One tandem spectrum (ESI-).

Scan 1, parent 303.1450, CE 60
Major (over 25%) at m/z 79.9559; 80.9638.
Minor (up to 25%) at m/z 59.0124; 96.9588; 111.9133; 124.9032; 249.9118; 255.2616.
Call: Tentative composition C14H23O7-. Another ion of the same compound would help confirm this. Much of the strong signal is not assigned to this ion. The spectrum may be mixed. tR 3.3 min.

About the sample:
Sample origin: Rattus norvegicus
MS platform: Thermo Q Exactive Orbitrap
Time: 2 weeks
Material: feces
Treatment: Rhododendron molle extract
Dose: 0.07875 g/kg body weight
Health: CCl4-induced liver fibrosis
This injection: chromatography: Reversed phase; ACQUITY UPLC HSS T3 (100 x 2.1mm, 1.8um)
Project: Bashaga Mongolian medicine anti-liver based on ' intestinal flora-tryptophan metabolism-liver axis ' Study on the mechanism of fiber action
